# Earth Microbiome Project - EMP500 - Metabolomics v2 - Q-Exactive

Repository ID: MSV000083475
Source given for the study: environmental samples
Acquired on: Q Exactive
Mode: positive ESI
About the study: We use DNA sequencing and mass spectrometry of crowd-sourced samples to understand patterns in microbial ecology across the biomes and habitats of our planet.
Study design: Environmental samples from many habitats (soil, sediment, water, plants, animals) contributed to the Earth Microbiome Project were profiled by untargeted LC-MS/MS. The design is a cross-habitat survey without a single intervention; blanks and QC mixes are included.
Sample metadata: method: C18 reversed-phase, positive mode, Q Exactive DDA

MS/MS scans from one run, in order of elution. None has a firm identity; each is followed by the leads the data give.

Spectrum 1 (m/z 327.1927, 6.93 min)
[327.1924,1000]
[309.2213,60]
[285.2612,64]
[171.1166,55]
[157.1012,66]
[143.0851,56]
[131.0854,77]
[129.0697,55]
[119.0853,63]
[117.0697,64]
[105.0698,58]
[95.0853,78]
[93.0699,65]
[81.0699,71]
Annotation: C19H28NaO3+; most likely C19H28O3 as [M+Na]+. No structure assigned.
Structure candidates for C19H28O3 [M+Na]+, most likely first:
- 6beta-hydroxytestosterone, CC12CCC(=O)C=C1C(O)CC1C2CCC2(C)C(O)CCC12, p=0.11
- 11beta,17beta-dihydroxyandrost-4-ene-3-one, CC12CCC(=O)C=C1CCC1C2C(O)CC2(C)C(O)CCC12, p=0.06
- 15-Hydroxytestosterone, CC12CCC(=O)C=C1CCC1C2CCC2(C)C(O)CC(O)C12, p=0.04
- not listed, p=0.79
Annotated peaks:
- 81.0699 = C6H9+
- 93.0699 = C7H9+
- 95.0853 = C7H11+
- 105.0698 = C8H9+
- 117.0697 = C9H9+
- 119.0853 = C9H11+
- 129.0697 = C10H9+
- 131.0854 = C10H11+
- 143.0851 = C11H11+
- 157.1012 = C12H13+
- 171.1166 = C13H15+
- 327.1924 = C19H28NaO3+ precursor

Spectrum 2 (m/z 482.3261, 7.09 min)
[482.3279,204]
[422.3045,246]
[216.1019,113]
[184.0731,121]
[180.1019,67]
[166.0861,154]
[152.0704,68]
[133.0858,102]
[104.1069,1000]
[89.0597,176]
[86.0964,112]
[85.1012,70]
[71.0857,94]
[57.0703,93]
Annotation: Ion formula probably C30H44NO4+. A better scan would help confirm this.
Annotated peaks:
- 57.0703 = C4H9+
- 71.0857 = C5H11+
- 85.1012 = C6H13+
- 86.0964 = C5H12N+
- 104.1069 = C5H14NO+
- 152.0704 = C8H10NO2+
- 166.0861 = C9H12NO2+
- 180.1019 = C10H14NO2+
- 184.0731 = C9H12O4+•
- 216.1019 = C13H14NO2+
- 422.3045 = C28H40NO2+
- 482.3279 = C30H44NO4+ precursor

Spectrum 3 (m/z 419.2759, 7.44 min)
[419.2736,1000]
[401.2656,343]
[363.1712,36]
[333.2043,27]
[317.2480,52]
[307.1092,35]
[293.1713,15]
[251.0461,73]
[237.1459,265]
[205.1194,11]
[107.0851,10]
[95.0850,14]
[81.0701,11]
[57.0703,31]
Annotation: Mass differences fit H2O to 401.2656. Fragments with one fitting formula: 57.0703 C4H9+. Formula candidates: C23H40NaO5+, score 0.46. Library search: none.

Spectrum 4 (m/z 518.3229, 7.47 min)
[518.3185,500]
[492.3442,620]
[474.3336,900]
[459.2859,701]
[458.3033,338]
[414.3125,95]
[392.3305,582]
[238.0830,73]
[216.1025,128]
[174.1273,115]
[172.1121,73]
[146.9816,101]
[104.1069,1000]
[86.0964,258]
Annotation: Ion formula probably C31H45NNaO4+.
Annotated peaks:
- 86.0964 = C5H12N+
- 104.1069 = C5H14NO+
- 172.1121 = C12H14N+
- 174.1273 = C12H16N+
- 216.1025 = C13H14NO2+
- 238.0830 = C13H13NNaO2+
- 392.3305 = C28H42N+
- 414.3125 = C28H41NNa+
- 458.3033 = C29H41NNaO2+
- 459.2859 = C29H40NaO3+
- 474.3336 = C30H45NNaO2+
- 518.3185 = C31H45NNaO4+ precursor

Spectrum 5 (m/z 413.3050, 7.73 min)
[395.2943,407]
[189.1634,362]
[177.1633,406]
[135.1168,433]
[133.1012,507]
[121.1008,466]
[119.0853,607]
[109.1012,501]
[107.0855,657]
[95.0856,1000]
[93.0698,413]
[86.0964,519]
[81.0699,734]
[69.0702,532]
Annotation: Mass differences fit H2O to 395.2943. Fragments with one fitting formula: 135.1168 C10H15+, 133.1012 C10H13+, 121.1008 C9H13+, 119.0853 C9H11+, 109.1012 C8H13+, 107.0855 C8H11+, 95.0856 C7H11+, 93.0698 C7H9+, 86.0964 C5H12N+, 81.0699 C6H9+, 69.0702 C5H9+. Commonly read as 86.0964 (leucine or isoleucine immonium), though other structures fit. No confident formula. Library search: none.

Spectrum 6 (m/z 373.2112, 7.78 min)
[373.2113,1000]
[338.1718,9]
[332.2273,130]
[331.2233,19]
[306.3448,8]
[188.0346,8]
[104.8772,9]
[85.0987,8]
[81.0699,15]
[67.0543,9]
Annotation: Fragments with one fitting formula: 81.0699 C6H9+, 67.0543 C5H7+. No confident formula. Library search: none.

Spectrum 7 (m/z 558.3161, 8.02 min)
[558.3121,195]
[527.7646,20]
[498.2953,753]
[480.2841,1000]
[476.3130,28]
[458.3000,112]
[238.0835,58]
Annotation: Ion formula probably C26H50NNaO8P+.
Structure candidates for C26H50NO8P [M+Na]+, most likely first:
- CCCCCC(=O)NCCOP(=O)(O)OCC(COC=CCCCCCCCCC(C)C)OC(C)=O, p=0.17
- not listed, p=0.83
Annotated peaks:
- 458.3000 = C22H46NNaO5P+
- 480.2841 = C24H44NNaO5P+
- 498.2953 = C24H46NNaO6P+
- 558.3121 = C26H50NNaO8P+ precursor

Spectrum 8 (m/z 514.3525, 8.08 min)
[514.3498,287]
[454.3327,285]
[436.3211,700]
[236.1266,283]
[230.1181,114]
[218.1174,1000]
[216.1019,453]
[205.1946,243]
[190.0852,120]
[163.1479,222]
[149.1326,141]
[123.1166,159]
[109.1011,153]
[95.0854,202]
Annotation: C31H48NO5+; most likely C31H47NO5 as [M+H]+. No structure assigned.
Annotated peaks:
- 95.0854 = C7H11+
- 109.1011 = C8H13+
- 123.1166 = C9H15+
- 149.1326 = C11H17+
- 163.1479 = C12H19+
- 190.0852 = C11H12NO2+
- 205.1946 = C15H25+
- 216.1019 = C13H14NO2+
- 218.1174 = C13H16NO2+
- 230.1181 = C14H16NO2+
- 436.3211 = C29H42NO2+
- 514.3498 = C31H48NO5+ precursor

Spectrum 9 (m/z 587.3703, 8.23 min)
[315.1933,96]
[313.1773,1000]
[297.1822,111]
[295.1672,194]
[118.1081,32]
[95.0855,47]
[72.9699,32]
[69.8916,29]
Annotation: Formula candidates: C31H56O8P+, score 0.70; C36H52NaO5+, score 0.11. The first would be C31H55O8P as [M+H]+. Assuming C31H56O8P+: main product ions: 315.1933 C13H32O6P+, 313.1773 C13H30O6P+, 297.1822 C13H30O5P+, 295.1672 C13H28O5P+, 95.0855 C7H11+. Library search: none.

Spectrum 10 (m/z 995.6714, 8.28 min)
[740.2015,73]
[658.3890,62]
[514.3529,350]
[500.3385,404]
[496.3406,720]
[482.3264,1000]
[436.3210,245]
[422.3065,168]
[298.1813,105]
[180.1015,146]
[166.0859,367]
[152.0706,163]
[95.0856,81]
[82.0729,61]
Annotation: Fragments with one fitting formula: 152.0706 C8H10NO2+, 95.0856 C7H11+. No confident formula. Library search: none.

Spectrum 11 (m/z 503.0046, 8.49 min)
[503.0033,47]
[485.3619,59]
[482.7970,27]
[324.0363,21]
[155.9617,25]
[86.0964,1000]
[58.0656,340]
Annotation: Fragments with one fitting formula: 86.0964 C5H12N+, 58.0656 C3H8N+. Commonly read as 86.0964 (leucine or isoleucine immonium), though other structures fit. No confident formula. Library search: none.

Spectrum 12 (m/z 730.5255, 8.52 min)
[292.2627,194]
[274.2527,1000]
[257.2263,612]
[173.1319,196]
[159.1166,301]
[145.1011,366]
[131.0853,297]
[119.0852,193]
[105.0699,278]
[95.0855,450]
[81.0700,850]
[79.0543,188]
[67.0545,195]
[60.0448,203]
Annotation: Formula candidates: C43H72NO8+, score 0.76. The first would be C43H71NO8 as [M+H]+. Assuming C43H72NO8+: fragment formulas: 292.2627 C19H34NO+, 274.2527 C19H32N+, 257.2263 C19H29+, 173.1319 C13H17+, 159.1166 C12H15+, 145.1011 C11H13+, 131.0853 C10H11+, 119.0852 C9H11+, 105.0699 C8H9+, 95.0855 C7H11+, 81.0700 C6H9+, 79.0543 C6H7+, 67.0545 C5H7+, 60.0448 C2H6NO+. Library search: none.

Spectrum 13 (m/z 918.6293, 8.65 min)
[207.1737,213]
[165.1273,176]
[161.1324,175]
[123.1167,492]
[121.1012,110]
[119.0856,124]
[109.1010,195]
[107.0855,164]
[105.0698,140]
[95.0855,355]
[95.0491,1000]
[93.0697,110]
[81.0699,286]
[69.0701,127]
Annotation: Fragments with one fitting formula: 165.1273 C11H17O+, 161.1324 C12H17+, 123.1167 C9H15+, 121.1012 C9H13+, 119.0856 C9H11+, 109.1010 C8H13+, 107.0855 C8H11+, 105.0698 C8H9+, 95.0855 C7H11+, 95.0491 C6H7O+, 93.0697 C7H9+, 81.0699 C6H9+, 69.0701 C5H9+. No confident formula. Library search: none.

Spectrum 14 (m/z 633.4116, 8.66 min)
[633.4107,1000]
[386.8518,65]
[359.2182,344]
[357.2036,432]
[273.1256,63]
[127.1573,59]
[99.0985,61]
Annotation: Formula candidates: C33H62O9P+, score 0.28. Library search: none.

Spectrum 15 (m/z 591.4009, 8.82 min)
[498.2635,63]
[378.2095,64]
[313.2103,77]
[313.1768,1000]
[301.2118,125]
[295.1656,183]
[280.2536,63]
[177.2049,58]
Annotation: C36H56NaO5+; most likely C36H56O5 as [M+Na]+. No structure assigned. Another ion of the same compound would help confirm this.
Annotated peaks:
- 295.1656 = C18H24NaO2+
- 313.1768 = C18H26NaO3+

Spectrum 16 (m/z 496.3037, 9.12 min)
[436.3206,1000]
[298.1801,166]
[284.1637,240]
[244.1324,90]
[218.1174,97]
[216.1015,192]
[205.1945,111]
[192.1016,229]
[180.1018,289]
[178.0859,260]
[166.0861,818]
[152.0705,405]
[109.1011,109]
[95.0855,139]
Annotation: Fragments with one fitting formula: 166.0861 C9H12NO2+, 152.0705 C8H10NO2+, 109.1011 C8H13+, 95.0855 C7H11+. No confident formula. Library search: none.

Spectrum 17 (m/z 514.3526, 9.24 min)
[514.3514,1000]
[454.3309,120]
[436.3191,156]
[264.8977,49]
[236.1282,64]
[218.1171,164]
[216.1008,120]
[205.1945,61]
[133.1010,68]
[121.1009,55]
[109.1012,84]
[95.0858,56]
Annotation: C31H48NO5+; most likely C31H47NO5 as [M+H]+. No structure assigned.
Annotated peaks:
- 95.0858 = C7H11+
- 109.1012 = C8H13+
- 121.1009 = C9H13+
- 133.1010 = C10H13+
- 205.1945 = C15H25+
- 216.1008 = C13H14NO2+
- 218.1171 = C13H16NO2+
- 236.1282 = C13H18NO3+
- 436.3191 = C26H44O5+•
- 454.3309 = C29H44NO3+
- 514.3514 = C31H48NO5+ precursor

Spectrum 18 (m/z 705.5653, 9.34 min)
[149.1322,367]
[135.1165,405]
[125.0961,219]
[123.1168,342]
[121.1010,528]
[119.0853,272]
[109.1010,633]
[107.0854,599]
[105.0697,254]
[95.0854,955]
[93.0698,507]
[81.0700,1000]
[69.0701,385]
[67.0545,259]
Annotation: Formula candidates: C43H77O7+, score 0.87. The first would be C43H76O7 as [M+H]+. Assuming C43H77O7+: fragment formulas: 149.1322 C11H17+, 135.1165 C10H15+, 125.0961 C8H13O+, 123.1168 C9H15+, 121.1010 C9H13+, 119.0853 C9H11+, 109.1010 C8H13+, 107.0854 C8H11+, 105.0697 C8H9+, 95.0854 C7H11+, 93.0698 C7H9+, 81.0700 C6H9+, 69.0701 C5H9+, 67.0545 C5H7+. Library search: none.

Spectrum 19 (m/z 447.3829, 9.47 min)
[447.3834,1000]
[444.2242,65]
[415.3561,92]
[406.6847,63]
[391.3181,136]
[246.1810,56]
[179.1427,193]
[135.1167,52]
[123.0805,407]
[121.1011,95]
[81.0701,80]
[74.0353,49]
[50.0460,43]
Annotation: Ion formula probably C29H51O3+.
Structure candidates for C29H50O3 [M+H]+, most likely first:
- 8,14-dihydroxynonacosa-5,10,17,23-tetraen-2-one, CCCCCC=CCCCCC=CCCC(O)CCC=CCC(O)CC=CCCC(C)=O, p=0.07
- COC1C=C2CC(O)CCC2(C)C2CCC3(C)C(C(C)C(O)CC(C)C(C)C)CCC3C12, p=0.03
- not listed, p=0.90
Annotated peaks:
- 81.0701 = C6H9+
- 121.1011 = C9H13+
- 123.0805 = C8H11O+
- 135.1167 = C10H15+
- 179.1427 = C12H19O+
- 415.3561 = C28H47O2+
- 447.3834 = C29H51O3+ precursor

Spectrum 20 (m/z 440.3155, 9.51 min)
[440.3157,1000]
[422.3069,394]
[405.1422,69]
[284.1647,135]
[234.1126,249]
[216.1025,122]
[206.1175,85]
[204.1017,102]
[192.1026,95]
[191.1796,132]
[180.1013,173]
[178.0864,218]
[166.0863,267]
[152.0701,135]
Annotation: The ion is C28H42NO3+.
Annotated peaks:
- 152.0701 = C8H10NO2+
- 166.0863 = C9H12NO2+
- 178.0864 = C10H12NO2+
- 180.1013 = C10H14NO2+
- 191.1796 = C14H23+
- 192.1026 = C11H14NO2+
- 204.1017 = C12H14NO2+
- 206.1175 = C12H16NO2+
- 216.1025 = C13H14NO2+
- 234.1126 = C13H16NO3+
- 284.1647 = C18H22NO2+
- 440.3157 = C28H42NO3+ precursor

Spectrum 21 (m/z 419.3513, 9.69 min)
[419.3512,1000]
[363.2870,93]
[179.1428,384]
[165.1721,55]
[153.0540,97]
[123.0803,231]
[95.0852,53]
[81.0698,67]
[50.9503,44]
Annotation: Ion formula probably C27H47O3+.
Structure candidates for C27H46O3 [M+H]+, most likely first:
- CCC(C)(C)C(CC(C)(C)C)C1C=CC(OCC(=O)OC(C)(C)C2CCCC2)=CC1, p=0.12
- methyl 4-nonadecoxybenzoate, CCCCCCCCCCCCCCCCCCCOc1ccc(C(=O)OC)cc1, p=0.04
- CC(CCCC(C)(C)O)C1CCC2C(=CCC3=CC(O)C(C)C(O)C3)CCCC21C, p=0.03
- not listed, p=0.81
Annotated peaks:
- 81.0698 = C6H9+
- 95.0852 = C7H11+
- 123.0803 = C8H11O+
- 153.0540 = C8H9O3+
- 179.1428 = C12H19O+
- 419.3512 = C27H47O3+ precursor

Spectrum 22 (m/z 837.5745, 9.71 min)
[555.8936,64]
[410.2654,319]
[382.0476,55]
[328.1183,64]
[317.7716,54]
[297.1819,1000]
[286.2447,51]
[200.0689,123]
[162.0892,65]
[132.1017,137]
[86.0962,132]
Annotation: Fragments with one fitting formula: 132.1017 C6H14NO2+, 86.0962 C5H12N+. No confident formula. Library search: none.

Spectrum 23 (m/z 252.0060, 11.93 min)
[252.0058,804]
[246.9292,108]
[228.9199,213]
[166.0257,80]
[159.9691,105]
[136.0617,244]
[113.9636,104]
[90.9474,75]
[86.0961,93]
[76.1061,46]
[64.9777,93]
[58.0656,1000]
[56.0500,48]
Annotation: No confident formula. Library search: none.

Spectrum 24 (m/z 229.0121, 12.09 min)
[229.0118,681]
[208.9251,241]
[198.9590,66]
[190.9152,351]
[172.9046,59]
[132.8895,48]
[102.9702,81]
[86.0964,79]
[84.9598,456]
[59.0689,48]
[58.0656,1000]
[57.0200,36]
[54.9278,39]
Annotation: Reads as inorganic or metal-containing ion.

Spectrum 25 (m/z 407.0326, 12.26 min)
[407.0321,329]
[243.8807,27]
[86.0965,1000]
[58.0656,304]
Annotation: C15H25Br2N2O+; most likely C15H24Br2N2O as [M+H]+. No structure assigned.
Structure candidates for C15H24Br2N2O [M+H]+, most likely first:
- Aplysamine-1, CN(C)CCCOc1c(Br)cc(CCN(C)C)cc1Br, p=0.46
- CNCCCc1cc(Br)c(OCCCN(C)C)c(Br)c1 (in silico), p=0.03
- not listed, p=0.51
Annotated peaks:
- 58.0656 = C3H8N+
- 86.0965 = C5H12N+
- 407.0321 = C15H25Br2N2O+ precursor

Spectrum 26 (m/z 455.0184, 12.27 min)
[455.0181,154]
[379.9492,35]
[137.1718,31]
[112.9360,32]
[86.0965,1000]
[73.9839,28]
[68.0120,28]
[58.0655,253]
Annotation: Fragments with one fitting formula: 86.0965 C5H12N+, 58.0655 C3H8N+. Commonly read as 86.0965 (leucine or isoleucine immonium), though other structures fit. Formula candidates: C15H16N2NaO9S2+, score 0.18. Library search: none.
